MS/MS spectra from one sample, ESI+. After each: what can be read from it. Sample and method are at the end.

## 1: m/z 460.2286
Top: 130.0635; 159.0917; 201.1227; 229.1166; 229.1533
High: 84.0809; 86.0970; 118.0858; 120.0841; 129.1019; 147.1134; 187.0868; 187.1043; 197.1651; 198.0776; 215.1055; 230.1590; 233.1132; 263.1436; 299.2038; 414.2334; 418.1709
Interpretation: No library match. No formula scored well. Low-mass fragments fit 159.0917 C10H11N2+, 129.1019 C6H13N2O+, 118.0858 C5H12NO2+, 86.0970 C5H12N+, 84.0809 C5H10N+. Elutes at 214 s.

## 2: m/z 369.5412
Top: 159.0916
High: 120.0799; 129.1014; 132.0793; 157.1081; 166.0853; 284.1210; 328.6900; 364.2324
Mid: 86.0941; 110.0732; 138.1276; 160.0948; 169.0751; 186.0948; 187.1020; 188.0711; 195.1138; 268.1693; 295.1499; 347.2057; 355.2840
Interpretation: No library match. No formula scored well. Low-mass fragments fit 159.0916 C10H11N2+, 157.1081 C6H13N4O+, 138.1276 C9H16N+, 120.0799 C8H10N+. Elutes at 207 s.

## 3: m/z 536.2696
Top: 120.0800 [C8H10N+]
High: 129.1028 [C6H13N2O+]; 159.0876 [C5H11N4O2+]; 177.0991; 187.1419; 188.0719; 197.1317 [C15H17+]; 201.0890 [C11H11N3O+•]; 205.0980; 219.0961 [C8H15N2O5+]; 230.1135 [C9H16N3O4+]; 277.1171 [C14H17N2O4+]; 278.1184; 279.1701 [C15H23N2O3+]; 318.1846 [C22H24NO+]; 334.1400 [C16H20N3O5+]; 352.1389 [C17H22NO7+]; 447.2211 [C22H31N4O6+]; 536.2685 [C25H38N5O8+ (precursor)]
Mid: 169.1309; 215.1399; 419.2254 [C18H33N3O8+•]
Interpretation: Ion formula probably C25H38N5O8+. A better scan would help confirm this. Elutes at 209 s.

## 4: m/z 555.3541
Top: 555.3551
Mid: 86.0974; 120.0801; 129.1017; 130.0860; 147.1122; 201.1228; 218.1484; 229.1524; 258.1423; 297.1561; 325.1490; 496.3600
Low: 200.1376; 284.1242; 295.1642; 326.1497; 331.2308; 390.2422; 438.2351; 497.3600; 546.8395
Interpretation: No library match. No formula scored well. Low-mass fragments fit 147.1122 C6H15N2O2+, 130.0860 C6H12NO2+, 120.0801 C8H10N+. Elutes at 213 s.

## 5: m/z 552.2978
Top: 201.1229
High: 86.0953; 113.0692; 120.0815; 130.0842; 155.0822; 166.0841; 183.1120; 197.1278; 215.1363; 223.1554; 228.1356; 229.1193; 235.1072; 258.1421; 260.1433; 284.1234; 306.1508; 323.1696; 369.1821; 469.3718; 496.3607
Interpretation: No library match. No formula scored well. Elutes at 214 s.

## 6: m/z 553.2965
Top: 297.1562; 325.1504 [C14H21N4O5+]
High: 86.0954 [C5H12N+]; 102.0559; 116.0710 [C5H10NO2+]; 129.1024 [C6H13N2O+]; 130.0878; 136.0748 [C8H10NO+]; 147.1150; 155.0809 [C7H11N2O2+]; 201.1240; 215.1396; 229.1552 [C11H21N2O3+]; 253.1640; 284.1253; 298.1580; 383.2745; 468.3689; 496.3581
Mid: 110.0700 [C5H8N3+]; 202.1254; 218.1447
Interpretation: Ion formula probably C25H41N6O8+. Another ion of the same compound would help confirm this. Elutes at 211 s.

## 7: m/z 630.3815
Top: 287.1710 [C12H23N4O4+]; 297.1558 [C13H21N4O4+]; 315.1709 [C18H23N2O3+]; 410.2435; 428.2518 [C21H36N2O7+•]
High: 102.0531; 110.0699; 120.0797 [C8H10N+]; 155.0825; 187.1077 [C8H15N2O3+]; 195.1170 [C15H15+]; 201.1253 [C12H15N3+•]; 202.0755; 215.1378 [C10H19N2O3+]; 227.1740 [C12H23N2O2+]; 228.1375 [C15H18NO+]; 229.1528; 240.1320; 316.1733; 382.2415; 400.2521; 411.2380 [C22H35O7+]
Interpretation: Ion formula probably C28H52N7O9+. Elutes at 209 s.

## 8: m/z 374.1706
Top: 120.0802 [C8H10N+]
High: 103.0547 [C8H7+]; 110.0713 [C5H8N3+]; 116.0697 [C5H10NO2+]; 129.1033; 183.1445; 186.0910 [C12H12NO+]; 186.1248; 231.1125 [C13H15N2O2+]
Mid: 83.0531; 110.1050; 120.1109; 136.0765; 139.0509; 141.0611; 141.1042; 185.1691; 213.1204; 229.1531; 340.1640; 353.1438; 368.0012
Interpretation: Ion formula probably C19H24N3O5+. Elutes at 214 s.
Possible structures for C19H23N3O5 [M+H]+ (probability): O=C1CCC(C(=O)NC(Cc2ccccc2)C(=O)N2CCCC2C(=O)O)N1, p=20% | other, p=80%

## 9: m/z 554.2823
Top: 120.0809 [C8H10N+]; 173.1283 [C8H17N2O2+]; 201.1221 [C9H17N2O3+]
High: 86.0957 [C5H12N+]; 110.0700 [C5H8N3+]; 116.0676; 129.1038; 136.0762 [C8H10NO+]; 161.0933; 166.0864 [C9H12NO2+]; 167.1194; 171.1101; 198.0867 [C8H12N3O3+]; 215.1431 [C15H19O+]; 243.1323; 249.1216; 267.1325 [C13H19N2O4+]; 270.1440 [C12H20N3O4+]; 297.1518; 336.1494 [C11H22N5O7+]
Mid: 227.0675 [C12H9N3O2+•]; 325.1591 [C12H25N2O8+]
Interpretation: Ion formula probably C25H40N5O9+. A better scan would help confirm this. Elutes at 202 s.
Possible structures for C25H39N5O9 [M+H]+ (probability): CC(C)CC(NC(=O)C(NC(=O)C(Cc1ccc(O)cc1)NC(=O)C(N)CO)C(C)O)C(=O)NC(C)C(=O)O, p=4% | CC(C)C(NC(=O)C(NC(=O)C(N)CO)C(C)O)C(=O)NC(C(=O)NC(Cc1ccccc1)C(=O)O)C(C)O (in silico), p=4% | CC(C)CC(NC(=O)C(CO)NC(=O)C(N)Cc1ccccc1)C(=O)NC(CO)C(=O)NC(C(=O)O)C(C)O, p=3% | other, p=89%

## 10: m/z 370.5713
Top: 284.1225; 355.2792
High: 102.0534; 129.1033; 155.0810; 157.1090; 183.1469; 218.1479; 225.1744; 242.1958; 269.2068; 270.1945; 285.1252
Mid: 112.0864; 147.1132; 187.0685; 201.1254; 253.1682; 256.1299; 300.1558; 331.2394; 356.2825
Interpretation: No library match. No formula scored well. Low-mass fragments fit 155.0810 C7H11N2O2+, 112.0864 C5H10N3+. Elutes at 212 s.

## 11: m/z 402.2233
Top: 136.0762 [C8H10NO+]; 173.1286 [C8H17N2O2+]; 254.1609 [C13H22N2O3+•]
High: 120.0821; 127.0833; 129.1039; 157.1329 [C8H17N2O+]; 159.0762 [C6H11N2O3+]; 174.1329; 185.1231; 213.0874 [C9H13N2O4+]; 215.1382 [C10H19N2O3+]; 217.1519; 226.1560; 237.1351 [C13H19NO3+•]; 245.1261; 251.1106; 259.1536 [C13H23O5+]; 286.1764 [C13H24N3O4+]; 302.1654
Mid: 203.0975; 238.1358
Interpretation: Ion formula probably C18H32N3O7+. A better scan would help confirm this. Elutes at 202 s.

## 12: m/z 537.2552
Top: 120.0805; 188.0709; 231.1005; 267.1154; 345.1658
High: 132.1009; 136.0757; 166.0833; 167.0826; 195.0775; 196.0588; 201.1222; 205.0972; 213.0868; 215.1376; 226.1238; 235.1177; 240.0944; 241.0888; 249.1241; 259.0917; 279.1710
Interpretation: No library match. No formula scored well. Low-mass fragments fit 136.0757 C8H10NO+, 120.0805 C8H10N+. Elutes at 214 s.

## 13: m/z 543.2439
Top: 120.0806 [C8H10N+]; 249.1237 [C13H17N2O3+]
High: 166.0864 [C9H12NO2+]; 229.1541 [C11H21N2O3+]; 267.1341 [C13H19N2O4+]; 277.1169 [C14H17N2O4+]
Mid: 102.0544 [C4H8NO2+]; 121.0821; 129.1025 [C6H13N2O+]; 188.0682; 201.1198; 203.1008; 213.0849; 215.1378 [C10H19N2O3+]; 226.1141; 235.1174; 250.1240; 268.1313; 278.1228; 360.1578 [C23H22NO3+]; 378.1612; 386.1854 [C24H24N3O2+]
Interpretation: Likely formula C27H34N4O8 ([M+H]+, ion C27H35N4O8+). Elutes at 214 s.
Possible structures for C27H34N4O8 [M+H]+ (probability): CC(O)C(NC(=O)C(CCC(=O)O)NC(=O)C(N)Cc1ccccc1)C(=O)NC(Cc1ccccc1)C(=O)O (in silico), p=13% | other, p=87%

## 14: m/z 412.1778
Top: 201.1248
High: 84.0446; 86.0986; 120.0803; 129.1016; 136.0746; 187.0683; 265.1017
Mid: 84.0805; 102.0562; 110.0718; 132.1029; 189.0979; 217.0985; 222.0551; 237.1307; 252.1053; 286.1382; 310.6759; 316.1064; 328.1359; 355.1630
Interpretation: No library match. No formula scored well. Low-mass fragments fit 120.0803 C8H10N+, 84.0805 C5H10N+, 84.0446 C4H6NO+. Elutes at 206 s.

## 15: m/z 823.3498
Top: 229.1176 [C10H17N2O4+]; 415.1794; 544.2250; 823.3475 [C35H51N8O15+ (precursor)]
High: 159.0754 [C6H11N2O3+]; 187.0713; 244.0871; 245.0836; 280.1277 [C13H18N3O4+]; 286.1379; 316.1132; 387.1817; 391.1671; 409.1747; 416.1826; 430.1565; 431.1417; 595.2362; 641.2581; 658.2647 [C26H40N7O13+]; 659.2621; 806.3220 [C35H48N7O15+]
Interpretation: Ion formula probably C35H51N8O15+. A better scan would help confirm this. Elutes at 205 s.
Possible structures for C35H50N8O15 [M+H]+ (probability): CC(C)CC(NC(=O)C(N)CC(=O)O)C(=O)NCC(=O)NC(CCC(=O)O)C(=O)NC(CCC(=O)O)C(=O)NC(CC(N)=O)C(=O)NC(Cc1ccccc1)C(=O)O, p=12% | other, p=88%

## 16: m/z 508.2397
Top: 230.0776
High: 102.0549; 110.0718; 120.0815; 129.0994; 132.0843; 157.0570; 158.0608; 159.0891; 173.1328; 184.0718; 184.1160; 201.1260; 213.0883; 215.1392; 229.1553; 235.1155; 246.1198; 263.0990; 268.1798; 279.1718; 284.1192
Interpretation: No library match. No formula scored well. Low-mass fragments fit 173.1328 C13H17+, 102.0549 C4H8NO2+. Elutes at 211 s.

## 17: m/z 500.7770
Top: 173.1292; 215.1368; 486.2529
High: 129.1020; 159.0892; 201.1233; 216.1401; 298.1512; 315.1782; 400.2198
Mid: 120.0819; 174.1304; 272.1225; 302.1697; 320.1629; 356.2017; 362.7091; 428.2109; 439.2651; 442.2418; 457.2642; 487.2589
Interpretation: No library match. No formula scored well. Low-mass fragments fit 129.1020 C6H13N2O+. Elutes at 212 s.

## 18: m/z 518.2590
Top: 188.0696 [C11H10NO2+]; 205.0970 [C11H13N2O2+]
High: 84.0483; 86.0965 [C5H12N+]; 120.0788; 129.1016 [C6H13N2O+]; 159.0924; 173.0874; 182.0781; 211.1448; 215.1391 [C10H19N2O3+]; 235.1133; 267.1184 [C9H19N2O7+]; 302.1387 [C17H20NO4+]; 345.1642 [C15H25N2O7+]; 359.1631; 386.1628 [C24H22N2O3+•]; 492.2280
Mid: 116.0701 [C5H10NO2+]; 132.1022 [C6H14NO2+]; 258.1544 [C10H20N5O3+]; 369.1771
Interpretation: Ion formula probably C25H36N5O7+. Elutes at 214 s.

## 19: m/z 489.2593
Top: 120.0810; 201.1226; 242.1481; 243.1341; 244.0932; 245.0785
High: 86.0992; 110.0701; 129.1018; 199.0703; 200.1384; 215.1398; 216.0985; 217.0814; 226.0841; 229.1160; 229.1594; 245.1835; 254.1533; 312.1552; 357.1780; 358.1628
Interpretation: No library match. No formula scored well. Low-mass fragments fit 120.0810 C8H10N+. Elutes at 202 s.

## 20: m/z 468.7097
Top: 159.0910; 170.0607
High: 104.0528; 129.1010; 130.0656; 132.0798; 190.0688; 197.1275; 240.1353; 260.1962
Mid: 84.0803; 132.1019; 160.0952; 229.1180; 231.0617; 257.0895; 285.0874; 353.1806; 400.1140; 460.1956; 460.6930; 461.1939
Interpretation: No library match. No formula scored well. Low-mass fragments fit 159.0910 C10H11N2+, 132.1019 C6H14NO2+, 132.0798 C9H10N+, 84.0803 C5H10N+. Elutes at 209 s.

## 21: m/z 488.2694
Top: 201.1242
High: 86.0971 [C5H12N+]; 110.0696; 116.0701 [C5H10NO2+]; 120.0825; 127.0857 [C6H11N2O+]; 129.1030; 132.0831; 132.0983; 136.0754 [C8H10NO+]; 185.0634; 197.1274 [C10H17N2O2+]; 202.1255; 215.1402 [C13H17N3+•]; 229.1199 [C13H15N3O+•]; 229.1468; 235.1053; 242.1499 [C11H20N3O3+]; 243.1334 [C11H19N2O4+]; 244.0932; 244.1298; 263.1372
Interpretation: Likely formula C21H37N5O8 ([M+H]+, ion C21H38N5O8+). A better scan would help confirm this. Elutes at 203 s.

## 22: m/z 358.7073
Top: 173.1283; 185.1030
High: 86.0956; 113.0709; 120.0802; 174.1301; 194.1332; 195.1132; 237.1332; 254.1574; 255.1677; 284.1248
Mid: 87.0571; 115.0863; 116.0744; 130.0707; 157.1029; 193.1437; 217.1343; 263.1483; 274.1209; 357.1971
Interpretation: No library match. No formula scored well. Low-mass fragments fit 120.0802 C8H10N+, 115.0863 C5H11N2O+, 113.0709 C5H9N2O+, 86.0956 C5H12N+. Elutes at 214 s.

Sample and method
Source: Homo sapiens
Mass spectrometer: maXis
Run details: extract: ethyl acetate and methanol; clinical group: cystic fibrosis; material: sputum; method: Bruker maXis Impact II, C18 reversed-phase LC-MS/MS
Study: Longitudinal CF Sputum Samples
Tags: Cystic Fibrosis
MassIVE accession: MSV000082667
